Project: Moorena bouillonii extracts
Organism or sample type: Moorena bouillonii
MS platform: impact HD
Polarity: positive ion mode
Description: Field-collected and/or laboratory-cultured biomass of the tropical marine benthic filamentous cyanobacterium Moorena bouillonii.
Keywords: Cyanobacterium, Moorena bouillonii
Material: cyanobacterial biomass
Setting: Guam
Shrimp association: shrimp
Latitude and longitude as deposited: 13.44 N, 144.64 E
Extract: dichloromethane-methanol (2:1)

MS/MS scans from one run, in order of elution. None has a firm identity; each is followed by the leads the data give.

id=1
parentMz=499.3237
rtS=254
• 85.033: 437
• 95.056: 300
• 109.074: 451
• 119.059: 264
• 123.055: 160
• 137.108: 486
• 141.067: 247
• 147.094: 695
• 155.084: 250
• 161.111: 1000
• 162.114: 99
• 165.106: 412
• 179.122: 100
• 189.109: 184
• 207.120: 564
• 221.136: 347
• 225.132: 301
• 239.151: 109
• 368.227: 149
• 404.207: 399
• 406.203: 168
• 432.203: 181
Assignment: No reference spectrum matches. Formula: undetermined.

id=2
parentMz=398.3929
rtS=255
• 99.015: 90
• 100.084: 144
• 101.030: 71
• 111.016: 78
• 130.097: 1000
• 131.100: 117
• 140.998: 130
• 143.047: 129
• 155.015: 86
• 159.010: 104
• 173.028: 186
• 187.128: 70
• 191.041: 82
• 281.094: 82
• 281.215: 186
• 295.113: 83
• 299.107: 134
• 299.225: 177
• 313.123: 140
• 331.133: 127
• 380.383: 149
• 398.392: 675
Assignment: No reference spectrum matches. Formula: undetermined. Neutral losses: H2O to 380.383. Fragments with one fitting formula: 130.097 C5H12N3O+.

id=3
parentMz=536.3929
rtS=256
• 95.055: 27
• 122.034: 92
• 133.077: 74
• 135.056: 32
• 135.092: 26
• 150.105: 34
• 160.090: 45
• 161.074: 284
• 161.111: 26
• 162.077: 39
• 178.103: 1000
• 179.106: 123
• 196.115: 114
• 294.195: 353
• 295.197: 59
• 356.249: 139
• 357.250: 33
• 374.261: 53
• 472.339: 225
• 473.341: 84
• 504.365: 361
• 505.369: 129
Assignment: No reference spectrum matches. Formula: undetermined. Neutral losses: CH4O to 504.365. Fragments with one fitting formula: 122.034 C5H4N3O+.

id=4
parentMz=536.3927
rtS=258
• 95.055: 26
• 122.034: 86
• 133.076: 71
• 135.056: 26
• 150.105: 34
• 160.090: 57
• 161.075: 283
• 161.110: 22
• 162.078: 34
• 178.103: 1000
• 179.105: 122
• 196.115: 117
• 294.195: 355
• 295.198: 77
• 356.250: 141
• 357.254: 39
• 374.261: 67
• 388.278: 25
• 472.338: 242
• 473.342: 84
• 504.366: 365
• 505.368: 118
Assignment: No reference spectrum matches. Formula: undetermined. Neutral losses: CH4O to 504.366. Fragments with one fitting formula: 133.076 C8H9N2+.

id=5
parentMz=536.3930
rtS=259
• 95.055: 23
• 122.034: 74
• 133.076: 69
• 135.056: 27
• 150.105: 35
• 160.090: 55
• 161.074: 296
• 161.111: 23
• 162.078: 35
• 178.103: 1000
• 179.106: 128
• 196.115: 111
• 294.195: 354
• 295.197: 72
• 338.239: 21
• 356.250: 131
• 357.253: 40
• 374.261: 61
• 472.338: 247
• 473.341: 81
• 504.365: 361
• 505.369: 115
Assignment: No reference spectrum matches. Formula: undetermined. Neutral losses: CH4O to 504.365. Fragments with one fitting formula: 133.076 C8H9N2+.

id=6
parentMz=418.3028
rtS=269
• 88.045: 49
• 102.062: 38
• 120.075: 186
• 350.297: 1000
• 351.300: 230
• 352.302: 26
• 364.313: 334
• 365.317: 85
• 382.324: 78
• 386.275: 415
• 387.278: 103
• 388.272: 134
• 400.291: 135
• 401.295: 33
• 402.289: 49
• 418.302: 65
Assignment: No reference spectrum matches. Formula: undetermined. Neutral losses: H2O to 400.291, CH4O to 386.275.

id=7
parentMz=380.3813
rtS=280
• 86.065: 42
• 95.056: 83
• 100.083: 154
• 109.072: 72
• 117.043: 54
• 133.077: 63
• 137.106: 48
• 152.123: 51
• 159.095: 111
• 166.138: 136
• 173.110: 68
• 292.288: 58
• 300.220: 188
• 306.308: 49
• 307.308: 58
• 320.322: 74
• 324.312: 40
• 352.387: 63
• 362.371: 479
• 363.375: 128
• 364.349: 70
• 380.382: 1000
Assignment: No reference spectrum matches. Formula: undetermined. Neutral losses: H2O to 362.371, CO to 352.387.

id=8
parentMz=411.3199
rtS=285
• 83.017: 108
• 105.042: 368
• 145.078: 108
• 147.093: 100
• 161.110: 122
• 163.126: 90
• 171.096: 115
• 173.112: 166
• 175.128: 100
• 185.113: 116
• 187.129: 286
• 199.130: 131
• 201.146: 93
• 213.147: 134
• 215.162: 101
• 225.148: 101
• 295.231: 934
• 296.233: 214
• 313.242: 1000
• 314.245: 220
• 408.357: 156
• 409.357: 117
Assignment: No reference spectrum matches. Formula: undetermined.

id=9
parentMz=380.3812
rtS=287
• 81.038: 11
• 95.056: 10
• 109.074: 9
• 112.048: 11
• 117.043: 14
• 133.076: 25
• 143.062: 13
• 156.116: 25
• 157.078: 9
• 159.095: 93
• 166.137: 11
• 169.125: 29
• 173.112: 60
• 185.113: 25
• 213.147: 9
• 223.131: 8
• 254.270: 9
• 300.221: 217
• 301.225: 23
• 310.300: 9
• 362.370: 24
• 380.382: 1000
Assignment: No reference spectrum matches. Formula: undetermined. Neutral losses: H2O to 362.370. Fragments with one fitting formula: 133.076 C8H9N2+.

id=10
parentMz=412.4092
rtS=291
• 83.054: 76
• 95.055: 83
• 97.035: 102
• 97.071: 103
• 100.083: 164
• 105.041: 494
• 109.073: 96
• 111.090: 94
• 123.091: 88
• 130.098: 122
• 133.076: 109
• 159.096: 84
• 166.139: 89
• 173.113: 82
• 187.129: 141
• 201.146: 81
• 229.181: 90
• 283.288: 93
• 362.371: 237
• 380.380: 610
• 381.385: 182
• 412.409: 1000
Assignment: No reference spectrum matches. Formula: undetermined. Fragments with one fitting formula: 133.076 C8H9N2+, 130.098 C5H12N3O+, 123.091 C7H11N2+.

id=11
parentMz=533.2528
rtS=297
• 434.237: 56
• 462.231: 31
• 471.251: 35
• 486.199: 23
• 487.246: 35
• 500.217: 77
• 501.225: 50
• 505.257: 84
• 506.262: 32
• 515.242: 1000 "C33H31N4O2+"
• 516.245: 385
• 517.250: 62
• 518.234: 28
• 533.253: 877 "precursor"
Assignment: Tentative composition C33H33N4O3+.

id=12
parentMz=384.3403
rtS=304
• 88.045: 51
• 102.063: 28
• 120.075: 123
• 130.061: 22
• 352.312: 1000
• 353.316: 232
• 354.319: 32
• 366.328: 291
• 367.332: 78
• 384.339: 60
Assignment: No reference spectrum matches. Formula: undetermined. Neutral losses: H2O to 366.328, CH4O to 352.312.

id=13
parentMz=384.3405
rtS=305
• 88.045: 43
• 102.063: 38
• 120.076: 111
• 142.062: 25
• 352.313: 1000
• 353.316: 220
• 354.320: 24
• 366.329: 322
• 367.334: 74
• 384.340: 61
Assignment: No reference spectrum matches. Formula: undetermined. Neutral losses: H2O to 366.329, CH4O to 352.313.

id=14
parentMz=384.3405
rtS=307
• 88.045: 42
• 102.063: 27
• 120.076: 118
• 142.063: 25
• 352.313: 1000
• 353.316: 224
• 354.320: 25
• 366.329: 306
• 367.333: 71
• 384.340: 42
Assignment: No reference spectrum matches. Formula: undetermined. Neutral losses: H2O to 366.329, CH4O to 352.313.

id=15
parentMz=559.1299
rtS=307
• 73.013: 21
• 223.047: 73 "C6H9ClN6Na+"
• 224.047: 53
• 225.044: 87
• 226.029: 28
• 227.025: 43
• 266.987: 20
• 283.035: 18
• 284.998: 28
• 285.998: 22
• 286.996: 43
• 299.049: 74
• 300.053: 39
• 301.047: 78
• 302.049: 28
• 355.061: 51
• 356.062: 44 "C18H15ClN3OS+"
• 357.060: 122
• 358.059: 31
• 373.093: 26 "C18H15ClN6Na+"
• 557.252: 73
• 559.129: 1000 "precursor"
Assignment: Tentative composition C26H25ClN6NaO3S+. A better scan would help confirm this.
Ranked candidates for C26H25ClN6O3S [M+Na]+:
  N#CCCN(C1CCCC1)S(=O)(=O)c1ccc(Nc2ncc3c(n2)-c2ccc(Cl)cc2NC(=O)C3)cc1, p=8%
  [C-]#[N+]CCN(C1CCCC1)S(=O)(=O)c1ccc(Nc2ncc3c(n2)-c2ccc(Cl)cc2NC(=O)C3)cc1, p=3%
  not listed, p=89%

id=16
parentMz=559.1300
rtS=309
• 101.042: 33 "C5H9S+"
• 105.039: 28
• 223.047: 73
• 224.048: 32
• 225.029: 88
• 226.027: 32
• 227.027: 46
• 284.998: 37
• 286.997: 83
• 299.053: 58 "C20H11OS+"
• 300.049: 42
• 301.053: 51
• 355.063: 40
• 356.061: 31
• 357.058: 123
• 358.059: 34
• 477.331: 51
• 479.351: 29
• 481.365: 35
• 557.247: 61
• 557.363: 27
• 559.129: 1000 "precursor"
Assignment: Tentative composition C26H25ClN6NaO3S+. A better scan would help confirm this.
Ranked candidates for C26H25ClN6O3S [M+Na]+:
  N#CCCN(C1CCCC1)S(=O)(=O)c1ccc(Nc2ncc3c(n2)-c2ccc(Cl)cc2NC(=O)C3)cc1, p=8%
  [C-]#[N+]CCN(C1CCCC1)S(=O)(=O)c1ccc(Nc2ncc3c(n2)-c2ccc(Cl)cc2NC(=O)C3)cc1, p=3%
  not listed, p=89%

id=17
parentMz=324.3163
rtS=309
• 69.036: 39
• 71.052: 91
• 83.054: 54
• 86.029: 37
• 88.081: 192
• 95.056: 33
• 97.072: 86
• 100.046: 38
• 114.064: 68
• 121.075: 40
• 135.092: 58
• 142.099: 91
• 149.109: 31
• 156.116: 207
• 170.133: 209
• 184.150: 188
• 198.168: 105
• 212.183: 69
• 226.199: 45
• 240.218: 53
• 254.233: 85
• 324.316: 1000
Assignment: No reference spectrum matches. Formula: undetermined.

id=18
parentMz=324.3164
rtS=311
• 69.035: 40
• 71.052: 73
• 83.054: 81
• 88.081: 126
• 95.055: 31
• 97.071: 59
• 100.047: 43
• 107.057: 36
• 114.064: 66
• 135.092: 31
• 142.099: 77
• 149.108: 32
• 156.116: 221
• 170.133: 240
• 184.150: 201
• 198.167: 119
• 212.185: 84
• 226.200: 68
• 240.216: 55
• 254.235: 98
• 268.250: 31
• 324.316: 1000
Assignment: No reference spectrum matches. Formula: undetermined.

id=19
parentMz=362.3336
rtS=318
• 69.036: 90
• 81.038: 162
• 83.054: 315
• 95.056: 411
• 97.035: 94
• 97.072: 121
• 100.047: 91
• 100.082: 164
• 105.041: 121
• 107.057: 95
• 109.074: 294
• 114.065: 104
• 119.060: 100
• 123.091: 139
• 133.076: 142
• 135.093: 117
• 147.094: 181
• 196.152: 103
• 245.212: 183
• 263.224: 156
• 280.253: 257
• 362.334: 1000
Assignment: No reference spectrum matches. Formula: undetermined. Fragments with one fitting formula: 133.076 C8H9N2+, 123.091 C7H11N2+.

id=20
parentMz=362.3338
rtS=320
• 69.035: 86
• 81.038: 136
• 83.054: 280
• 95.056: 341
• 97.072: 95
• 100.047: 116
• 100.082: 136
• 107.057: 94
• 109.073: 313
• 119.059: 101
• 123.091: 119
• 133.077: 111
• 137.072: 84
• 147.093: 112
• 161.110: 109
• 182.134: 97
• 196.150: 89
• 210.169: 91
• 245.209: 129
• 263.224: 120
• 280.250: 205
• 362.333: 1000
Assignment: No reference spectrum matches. Formula: undetermined. Fragments with one fitting formula: 123.091 C7H11N2+.

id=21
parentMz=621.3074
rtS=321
• 289.932: 22
• 331.944: 33
• 351.952: 29
• 393.964: 71
• 413.971: 42
• 415.967: 45
• 455.983: 62
• 475.990: 69
• 477.985: 129
• 533.253: 58 "C33H33N4O3+"
• 535.268: 1000 "C33H35N4O3+"
• 536.271: 382
• 537.275: 71
• 540.004: 355
• 541.008: 39
• 545.253: 50 "C34H33N4O3+"
• 558.016: 117
• 605.277: 39
• 621.307: 791 "precursor"
Assignment: Tentative composition C37H41N4O5+. Another ion of the same compound would help confirm this.

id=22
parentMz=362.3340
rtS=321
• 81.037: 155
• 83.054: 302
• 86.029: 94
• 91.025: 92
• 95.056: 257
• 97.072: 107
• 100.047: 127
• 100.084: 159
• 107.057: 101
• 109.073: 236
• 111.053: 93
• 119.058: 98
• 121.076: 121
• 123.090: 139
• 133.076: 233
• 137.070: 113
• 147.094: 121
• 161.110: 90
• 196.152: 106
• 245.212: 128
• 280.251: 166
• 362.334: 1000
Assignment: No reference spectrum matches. Formula: undetermined. Fragments with one fitting formula: 133.076 C8H9N2+, 121.076 C7H9N2+.
